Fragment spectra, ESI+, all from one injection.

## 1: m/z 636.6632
636.6638 (999, precursor), 618.6533 (305, C42H84NO+ loss of H2O), 268.2996 (209, C18H38N+), 368.3877 (80, C24H50NO+), 286.3104 (37, C18H40NO+), 601.5195 (9), 339.2883 (5)
Call: [M+H]+ of C42H85NO2; a weak lead is N-[(2S,3R)-3-hydroxyoctadecan-2-yl]tetracosanamide, CCCCCCCCCCCCCCCCCCCCCCCC(=O)NC(C)C(O)CCCCCCCCCCCCCCC or something close to it. Retention 9.3 min.
Candidates for C42H85NO2 [M+H]+, with the chance of each: N-[(2S,3R)-3-hydroxyoctadecan-2-yl]tetracosanamide, CCCCCCCCCCCCCCCCCCCCCCCC(=O)NC(C)C(O)CCCCCCCCCCCCCCC 0.53; N-(1-hydroxyoctadecan-2-yl)tetracosanamide, CCCCCCCCCCCCCCCCCCCCCCCC(=O)NC(CO)CCCCCCCCCCCCCCCC 0.05; other 0.42

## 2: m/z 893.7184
576.5063 (999), 604.5375 (898), 858.7613 (886), 575.5032 (590), 603.5347 (431), 876.7709 (311), 602.5226 (181), 578.5223 (160), 577.5159 (93), 601.5168 (87), 594.5124 (80), 840.7452 (57), 593.5080 (47, C35H70NaO5+), 550.4886 (33), 606.5449 (27), 605.5456 (21), 857.7549 (21), 339.2920 (18), 549.4864 (17), 592.5026 (16), 875.7722 (14), 340.2932 (13)
Call: Tentative composition C55H98NaO7+. Retention 9.4 min.

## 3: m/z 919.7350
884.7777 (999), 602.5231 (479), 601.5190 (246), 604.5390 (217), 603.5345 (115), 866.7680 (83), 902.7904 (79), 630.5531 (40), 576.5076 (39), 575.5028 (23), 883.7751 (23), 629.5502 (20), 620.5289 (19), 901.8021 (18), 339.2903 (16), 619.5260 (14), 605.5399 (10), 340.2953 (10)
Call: The ion is C57H100NaO7+. Likely class: Glycerolipids. Another ion of the same compound would help confirm this. Retention 9.4 min.

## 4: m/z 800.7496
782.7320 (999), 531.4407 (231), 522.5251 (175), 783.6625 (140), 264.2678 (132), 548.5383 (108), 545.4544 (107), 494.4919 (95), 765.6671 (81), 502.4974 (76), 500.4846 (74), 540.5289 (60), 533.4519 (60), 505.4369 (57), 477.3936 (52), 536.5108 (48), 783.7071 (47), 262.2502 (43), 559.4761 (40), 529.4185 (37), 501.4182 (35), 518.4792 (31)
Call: Tentative composition C52H98NO4+. Retention 9.5 min.

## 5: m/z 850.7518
850.7412 (999, precursor), 577.5082 (288, C36H67NO4+•), 578.5175 (241, C36H68NO4+), 551.4609 (181), 563.4957 (112), 832.7454 (108), 591.5175 (85, C34H71O7+), 550.4888 (79), 833.7046 (71), 549.4775 (59, C34H63NO4+•), 522.5226 (57, C34H68NO2+), 576.5017 (56, C36H66NO4+), 565.4842 (46, C35H65O5+), 575.5022 (36, C37H67O4+), 815.6716 (29), 579.4997 (26, C36H67O5+), 799.6245 (20), 505.4213 (19), 603.5225 (17), 768.6064 (14), 815.7084 (13, C52H95O6+ loss of H2O + NH3), 313.2751 (11)
Call: Tentative composition C52H100NO7+. This scan alone may not settle the call. Retention 9.5 min.

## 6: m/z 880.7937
563.4999 (999, C36H67O4+), 591.5308 (673, C38H71O4+), 577.5159 (545, C37H69O4+), 845.7523 (445), 575.5009 (359), 589.5170 (338), 863.7637 (319), 604.5369 (158), 605.5391 (154, C38H71NO4+•), 565.5132 (138), 603.5302 (136), 581.4953 (95), 580.4850 (87), 551.4930 (44), 579.5035 (34), 607.5230 (34), 593.5322 (34), 592.5269 (32), 549.4841 (31), 339.2869 (28), 561.4821 (26), 598.4895 (25)
Call: Tentative composition C54H106NO7+. Retention 9.5 min.

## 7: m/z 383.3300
383.3302 (999, precursor), 301.1394 (118), 365.3208 (117, C27H41+ loss of H2O), 161.1315 (34, C12H17+), 175.1453 (27), 135.1164 (21, C10H15+), 201.1642 (21, C15H21+), 147.1143 (18), 159.1144 (18), 255.2109 (17, C19H27+), 215.1781 (17, C16H23+), 127.1114 (16, C8H15O+), 281.2311 (16), 187.1484 (15, C14H19+), 243.2096 (15, C18H27+), 283.2397 (13), 173.1357 (13), 81.0706 (13, C6H9+), 133.0994 (12), 145.1036 (12), 203.1824 (11), 149.1291 (11)
Call: The ion is C27H43O+. Likely class: Steroids and steroid derivatives. Retention 9.5 min.
Candidates, with the chance of each: 7-dehydrodesmosterol, CC(C)=CCCC(C)C1CCC2C3=CC=C4CC(O)CCC4(C)C3CCC21C as [M+H]+ 0.25; 3beta-hydroxy-5-cholesten-26-al, CC(C=O)CCCC(C)C1CCC2C3CC=C4CC(O)CCC4(C)C3CCC12C as [M+H-H2O]+ 0.07; 24-oxocholesterol (LMST01010133), CC(C)C(=O)CCC(C)C1CCC2C3CC=C4CC(O)CCC4(C)C3CCC12C as [M+H-H2O]+ 0.04; cholest-5-en-23-yn-3beta-ol, CC(C)C#CCC(C)C1CCC2C3CC=C4CC(O)CCC4(C)C3CCC12C as [M+H]+ 0.04; other 0.60

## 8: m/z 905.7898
905.7890 (999, precursor), 606.5159 (208), 604.5365 (126), 605.5099 (125), 603.5314 (60), 870.7560 (42, C55H100NO6+ loss of H2O + NH3), 576.5040 (36), 634.5438 (36, C39H72NO5+), 59.0633 (28), 888.7728 (27), 590.5179 (22), 575.5024 (22), 592.5357 (15), 633.5438 (15), 589.5200 (12, C38H69O4+), 629.5482 (10), 588.5057 (10), 902.9056 (10), 630.5487 (9, C40H72NO4+), 591.5316 (8), 620.5321 (7), 618.5408 (7)
Call: Tentative composition C55H105N2O7+. Another ion of the same compound would help confirm this. Retention 9.5 min.

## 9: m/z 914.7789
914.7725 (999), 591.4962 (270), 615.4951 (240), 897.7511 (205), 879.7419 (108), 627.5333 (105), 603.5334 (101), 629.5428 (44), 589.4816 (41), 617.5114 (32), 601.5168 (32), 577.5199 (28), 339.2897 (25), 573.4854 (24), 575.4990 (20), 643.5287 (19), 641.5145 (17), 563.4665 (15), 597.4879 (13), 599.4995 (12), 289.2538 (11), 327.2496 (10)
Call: Neutral losses: NH3 to 897.7511, H2O + NH3 to 879.7419. Formula: undetermined. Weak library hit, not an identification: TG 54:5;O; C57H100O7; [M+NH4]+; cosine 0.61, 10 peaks. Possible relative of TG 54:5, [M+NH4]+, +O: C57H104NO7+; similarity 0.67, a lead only. Retention 9.5 min.

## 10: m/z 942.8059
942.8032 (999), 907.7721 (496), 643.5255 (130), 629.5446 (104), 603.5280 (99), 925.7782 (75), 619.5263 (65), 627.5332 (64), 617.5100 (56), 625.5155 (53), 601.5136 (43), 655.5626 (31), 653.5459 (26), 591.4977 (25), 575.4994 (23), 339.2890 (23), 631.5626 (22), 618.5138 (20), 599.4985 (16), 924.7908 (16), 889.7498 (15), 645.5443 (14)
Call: Neutral losses: NH3 to 925.7782, H2O + NH3 to 907.7721. Formula: undetermined. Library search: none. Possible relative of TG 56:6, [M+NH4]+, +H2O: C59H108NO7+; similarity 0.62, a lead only. Retention 9.5 min.

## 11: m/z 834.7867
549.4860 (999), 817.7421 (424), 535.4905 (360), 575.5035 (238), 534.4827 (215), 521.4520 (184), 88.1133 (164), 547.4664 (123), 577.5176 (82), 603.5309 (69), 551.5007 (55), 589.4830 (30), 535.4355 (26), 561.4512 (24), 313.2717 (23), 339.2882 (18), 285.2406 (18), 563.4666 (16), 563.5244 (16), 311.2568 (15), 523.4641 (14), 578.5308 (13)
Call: Tentative composition C53H104NO5+. Retention 9.6 min.

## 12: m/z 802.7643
784.7538 (999, C52H98NO3+ loss of H2O), 522.5236 (504, C34H68NO2+), 533.4536 (283, C34H61O4+), 520.5063 (214, C34H66NO2+), 540.5333 (169, C34H70NO3+), 264.2675 (168, C18H34N+), 531.4412 (167), 547.4716 (165, C35H63O4+), 502.4966 (162, C34H64NO+), 559.4697 (83), 505.4236 (76, C32H57O4+), 538.5197 (72, C34H68NO3+), 479.4073 (66, C30H55O4+), 493.4228 (63, C31H57O4+), 545.4550 (56), 503.4075 (56), 785.6664 (55), 561.4873 (50, C36H65O4+), 284.2936 (47, C18H38NO+), 517.4243 (45), 504.5131 (43, C34H66NO+), 573.4855 (43)
Call: C52H100NO4+; most likely C52H99NO4 as [M+H]+. No structure assigned. Retention 9.6 min.
Candidates for C52H99NO4 [M+H]+, with the chance of each: CCCCCCCCC=CCCCCCCCC(=O)OCC(NC(=O)CCCCCCCCCCCCCCC)C(O)C=CCCCCCCCCCCCCC 0.37; CCCCCCCCC=CCCCCCCCC(=O)NC(COC(=O)CCCCCCCCCCCCCCC)C(O)C=CCCCCCCCCCCCCC 0.06; other 0.57

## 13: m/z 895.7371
895.7354 (999, precursor), 578.5226 (205), 577.5184 (107), 860.7750 (82), 604.5377 (80), 878.7868 (59), 603.5323 (41), 606.5534 (39), 605.5446 (26, C37H74NaO4+), 576.5039 (21), 613.4793 (21), 575.5043 (11), 550.4879 (10), 579.5266 (8), 580.5380 (6), 293.2097 (6), 549.4875 (5)
Call: Tentative composition C55H100NaO7+. Retention 9.6 min.

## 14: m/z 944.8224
944.8215 (999, precursor), 909.7897 (460, C59H105O6+ loss of H2O + NH3), 645.5405 (157), 603.5330 (136, C39H71O4+), 927.7942 (116), 631.5659 (111, C41H75O4+), 627.5327 (103, C41H71O4+), 629.5480 (87, C41H73O4+), 617.5101 (78, C39H69O5+), 619.5215 (67), 655.5598 (66), 601.5186 (44, C39H69O4+), 621.5315 (40), 605.5453 (40), 644.5357 (39), 575.5014 (39, C37H67O4+), 604.5361 (33), 657.5745 (31), 620.5343 (31), 339.2901 (26, C21H39O3+), 647.5552 (24), 602.5233 (18)
Call: Tentative composition C59H110NO7+. Retention 9.7 min.

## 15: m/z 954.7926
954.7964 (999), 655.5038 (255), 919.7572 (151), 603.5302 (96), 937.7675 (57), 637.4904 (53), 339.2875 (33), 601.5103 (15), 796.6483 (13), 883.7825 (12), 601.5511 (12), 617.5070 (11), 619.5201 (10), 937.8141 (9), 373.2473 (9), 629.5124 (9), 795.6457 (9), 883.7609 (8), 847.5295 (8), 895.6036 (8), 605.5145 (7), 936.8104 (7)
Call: Neutral losses: NH3 to 937.7675, H2O + NH3 to 919.7572. Formula: undetermined. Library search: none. Retention 9.7 min.

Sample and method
Species: Homo sapiens
Medium: delipidated serum DMEM
Treatment: oleic acid 200 uM
Time: 24 h
Material: cultured hepatoma cells
Method: positive mode QTOF lipidomics
Strain: HuH-7 Lok
Genotype: empty vector control
Study: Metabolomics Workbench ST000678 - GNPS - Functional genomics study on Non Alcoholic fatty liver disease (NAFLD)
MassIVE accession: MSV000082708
